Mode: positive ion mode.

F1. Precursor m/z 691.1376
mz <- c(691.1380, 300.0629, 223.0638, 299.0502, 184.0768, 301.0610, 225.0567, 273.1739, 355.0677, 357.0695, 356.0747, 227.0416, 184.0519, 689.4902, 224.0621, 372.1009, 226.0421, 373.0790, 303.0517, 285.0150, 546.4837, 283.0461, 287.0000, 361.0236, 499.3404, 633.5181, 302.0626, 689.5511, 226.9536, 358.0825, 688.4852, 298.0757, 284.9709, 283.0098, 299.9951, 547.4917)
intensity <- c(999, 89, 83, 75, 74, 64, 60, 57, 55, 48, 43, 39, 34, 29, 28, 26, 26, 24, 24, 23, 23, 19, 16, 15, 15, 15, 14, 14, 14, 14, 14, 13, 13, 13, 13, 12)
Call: Likely inorganic or metal-containing ion. A better scan would help confirm this. Retention 550 s.

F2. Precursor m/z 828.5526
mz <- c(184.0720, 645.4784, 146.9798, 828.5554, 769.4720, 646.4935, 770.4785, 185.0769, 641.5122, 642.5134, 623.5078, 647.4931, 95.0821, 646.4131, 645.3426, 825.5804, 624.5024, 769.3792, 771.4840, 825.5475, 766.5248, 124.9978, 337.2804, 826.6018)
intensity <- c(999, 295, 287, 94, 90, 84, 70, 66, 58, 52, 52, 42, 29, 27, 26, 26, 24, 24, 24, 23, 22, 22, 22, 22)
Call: Best ion formula, uncertain: C46H80NNaO8P+. Likely class: Glycerophospholipids. Retention 558 s.
Assigned peaks: 828.5554 precursor | 769.4720 C43H71NaO8P+ (loss of C3H9N) | 146.9798 C2H5NaO4P+

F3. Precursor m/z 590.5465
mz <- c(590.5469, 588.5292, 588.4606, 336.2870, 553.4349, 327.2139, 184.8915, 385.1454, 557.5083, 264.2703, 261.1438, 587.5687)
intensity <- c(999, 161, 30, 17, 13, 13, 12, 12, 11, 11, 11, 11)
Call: Likely inorganic or metal-containing ion. A better scan would help confirm this. Retention 612 s.

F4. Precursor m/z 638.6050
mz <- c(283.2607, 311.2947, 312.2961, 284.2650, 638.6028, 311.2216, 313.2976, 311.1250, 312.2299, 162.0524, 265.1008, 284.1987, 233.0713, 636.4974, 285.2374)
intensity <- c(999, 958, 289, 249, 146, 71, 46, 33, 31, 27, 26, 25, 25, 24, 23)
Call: Best ion formula, uncertain: C40H80NO4+. Retention 607 s.
Assigned peaks: 638.6028 precursor | 311.2947 C20H39O2+ | 311.2216 C18H31O4+ | 283.2607 C18H35O2+

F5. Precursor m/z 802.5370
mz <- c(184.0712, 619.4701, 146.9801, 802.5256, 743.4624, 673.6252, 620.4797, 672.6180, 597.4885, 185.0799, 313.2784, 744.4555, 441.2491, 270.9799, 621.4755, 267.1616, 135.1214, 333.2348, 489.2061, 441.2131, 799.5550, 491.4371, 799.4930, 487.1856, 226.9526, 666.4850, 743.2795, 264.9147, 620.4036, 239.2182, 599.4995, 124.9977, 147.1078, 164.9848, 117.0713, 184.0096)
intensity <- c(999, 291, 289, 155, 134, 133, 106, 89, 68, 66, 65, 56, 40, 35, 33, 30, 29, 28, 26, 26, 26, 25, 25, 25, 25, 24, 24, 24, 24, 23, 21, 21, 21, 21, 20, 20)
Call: Likely formula C46H76NO8P ([M+H]+, ion C46H77NO8P+). Likely class: Glycerophospholipids. Retention 584 s.
Assigned peaks: 802.5256 precursor | 744.4555 C42H67NO8P+ (loss of C4H10) | 743.4624 C43H68O8P+ (loss of C3H9N) | 597.4885 C39H65O4+ | 185.0799 C9H13O4+ | 184.0712 C5H15NO4P+

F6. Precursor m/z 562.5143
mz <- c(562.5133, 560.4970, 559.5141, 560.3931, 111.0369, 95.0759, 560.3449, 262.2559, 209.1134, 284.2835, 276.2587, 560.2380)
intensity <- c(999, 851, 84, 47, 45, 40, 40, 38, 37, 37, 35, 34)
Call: Best ion formula, uncertain: C36H68NO3+. A better scan would help confirm this. Retention 582 s.

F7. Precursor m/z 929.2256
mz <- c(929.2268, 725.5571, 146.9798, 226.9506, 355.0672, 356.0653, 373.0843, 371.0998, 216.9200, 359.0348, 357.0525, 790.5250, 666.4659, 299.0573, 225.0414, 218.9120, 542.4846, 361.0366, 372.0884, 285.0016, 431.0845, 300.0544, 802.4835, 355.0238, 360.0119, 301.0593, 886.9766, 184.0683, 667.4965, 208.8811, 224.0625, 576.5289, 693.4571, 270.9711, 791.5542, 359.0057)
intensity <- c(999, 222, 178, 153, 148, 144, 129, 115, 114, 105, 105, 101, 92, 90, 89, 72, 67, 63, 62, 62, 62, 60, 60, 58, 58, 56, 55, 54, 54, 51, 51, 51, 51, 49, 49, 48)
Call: Likely siloxane background ion. A better scan would help confirm this. Retention 589 s.

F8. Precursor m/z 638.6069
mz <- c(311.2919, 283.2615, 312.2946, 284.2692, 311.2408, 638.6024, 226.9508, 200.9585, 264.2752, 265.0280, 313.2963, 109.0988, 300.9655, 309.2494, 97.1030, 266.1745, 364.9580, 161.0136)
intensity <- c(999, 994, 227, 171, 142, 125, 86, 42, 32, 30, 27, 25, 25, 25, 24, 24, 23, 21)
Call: Best ion formula, uncertain: C40H80NO4+. Retention 606 s.
Assigned peaks: 638.6024 precursor | 311.2919 C20H39O2+ | 283.2615 C18H35O2+

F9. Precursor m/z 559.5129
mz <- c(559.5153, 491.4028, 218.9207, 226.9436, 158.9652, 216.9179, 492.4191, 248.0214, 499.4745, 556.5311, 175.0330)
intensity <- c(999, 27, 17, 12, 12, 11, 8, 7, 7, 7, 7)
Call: Likely inorganic or metal-containing ion. A better scan would help confirm this. Retention 589 s.

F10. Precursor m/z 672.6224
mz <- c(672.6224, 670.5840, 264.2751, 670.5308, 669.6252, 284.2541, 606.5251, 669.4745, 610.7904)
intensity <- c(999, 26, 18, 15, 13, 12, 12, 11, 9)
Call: The ion is C42H83NNaO3+. Another ion of the same compound would help confirm this. Retention 579 s.

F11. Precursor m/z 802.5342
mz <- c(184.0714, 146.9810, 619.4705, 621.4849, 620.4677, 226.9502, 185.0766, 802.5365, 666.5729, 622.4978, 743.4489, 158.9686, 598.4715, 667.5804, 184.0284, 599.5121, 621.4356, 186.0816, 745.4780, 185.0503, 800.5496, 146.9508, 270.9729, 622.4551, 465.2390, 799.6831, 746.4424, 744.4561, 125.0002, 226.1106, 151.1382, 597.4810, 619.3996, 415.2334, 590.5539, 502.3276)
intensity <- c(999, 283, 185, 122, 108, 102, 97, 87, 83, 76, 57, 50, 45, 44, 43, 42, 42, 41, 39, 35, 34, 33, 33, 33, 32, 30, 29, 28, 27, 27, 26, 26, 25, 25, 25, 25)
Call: Best ion formula, uncertain: C46H77NO8P+. Likely class: Glycerophospholipids. Retention 614 s.
Assigned peaks: 802.5365 precursor | 184.0714 C5H15NO4P+ | 158.9686 CH4O7P+

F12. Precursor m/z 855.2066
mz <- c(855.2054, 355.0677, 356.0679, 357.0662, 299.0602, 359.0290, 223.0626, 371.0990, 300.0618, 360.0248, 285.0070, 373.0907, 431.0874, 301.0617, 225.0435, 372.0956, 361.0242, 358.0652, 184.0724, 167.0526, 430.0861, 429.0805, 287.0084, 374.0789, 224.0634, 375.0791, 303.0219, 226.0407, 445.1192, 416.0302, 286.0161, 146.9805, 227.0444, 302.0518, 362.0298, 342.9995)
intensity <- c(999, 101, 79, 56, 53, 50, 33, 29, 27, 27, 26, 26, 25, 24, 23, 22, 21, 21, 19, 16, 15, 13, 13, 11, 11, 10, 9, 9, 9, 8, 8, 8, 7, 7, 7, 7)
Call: Best ion formula, uncertain: C42H40NaO18+. A better scan would help confirm this. Retention 561 s.
Assigned peaks: 855.2054 precursor | 371.0990 C25H16NaO2+ | 299.0602 C9H15O11+ | 227.0444 C15H8NaO+ | 167.0526 C5H11O6+

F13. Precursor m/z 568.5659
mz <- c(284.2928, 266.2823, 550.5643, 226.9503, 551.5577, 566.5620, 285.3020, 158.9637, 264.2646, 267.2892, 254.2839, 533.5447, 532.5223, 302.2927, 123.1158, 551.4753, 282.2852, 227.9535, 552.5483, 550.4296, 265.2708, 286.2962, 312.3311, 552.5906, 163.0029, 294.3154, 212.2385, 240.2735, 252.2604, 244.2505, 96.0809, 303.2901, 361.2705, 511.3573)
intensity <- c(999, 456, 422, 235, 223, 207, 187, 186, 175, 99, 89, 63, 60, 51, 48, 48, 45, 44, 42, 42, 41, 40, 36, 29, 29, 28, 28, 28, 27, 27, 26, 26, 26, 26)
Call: Probably Cer 36:0;O2, C36H73NO3, as [M+H]+. Retention 613 s.
Assigned peaks: 284.2928 C18H38NO+ | 266.2823 C18H36N+ | 264.2646 C18H34N+ | 254.2839 C17H36N+ | 123.1158 C9H15+

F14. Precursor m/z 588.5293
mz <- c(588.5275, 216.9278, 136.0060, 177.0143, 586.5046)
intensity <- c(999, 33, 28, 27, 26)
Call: Best ion formula, uncertain: C38H70NO3+. A better scan would help confirm this. Retention 592 s.

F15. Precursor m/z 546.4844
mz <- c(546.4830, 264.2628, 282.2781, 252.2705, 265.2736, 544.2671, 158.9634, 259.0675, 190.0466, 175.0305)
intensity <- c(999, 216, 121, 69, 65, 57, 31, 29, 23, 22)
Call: Probably Cer 33:1;O2, C33H65NO3, as [M+Na]+. Retention 547 s.
Assigned peaks: 546.4830 precursor | 282.2781 C18H36NO+ | 264.2628 C16H35NNa+

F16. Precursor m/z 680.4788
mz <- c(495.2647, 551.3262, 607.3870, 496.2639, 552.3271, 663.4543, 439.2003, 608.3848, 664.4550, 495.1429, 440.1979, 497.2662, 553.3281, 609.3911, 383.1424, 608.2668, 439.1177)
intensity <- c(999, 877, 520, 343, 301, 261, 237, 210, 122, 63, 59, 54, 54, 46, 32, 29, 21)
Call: Best ion formula, uncertain: C42H67NO4P+. Likely class: Organic phosphoric acids and derivatives. Retention 594 s.
Assigned peaks: 663.4543 C42H64O4P+ (loss of NH3) | 608.3848 C37H55NO4P+ (loss of C5H12) | 607.3870 C38H56O4P+ (loss of C4H11N) | 551.3262 C34H48O4P+ | 495.2647 C30H40O4P+ | 440.1979 C25H31NO4P+ | 439.2003 C26H32O4P+

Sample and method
Source given for the study: animalia
Mass spectrometer: maXis
Preparation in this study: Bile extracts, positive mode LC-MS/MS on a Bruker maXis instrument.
Method: positive mode LC-MS/MS, maXis
Material: bile
Data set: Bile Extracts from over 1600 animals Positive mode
Tags: Bile Acids, Animals, Bile Salts
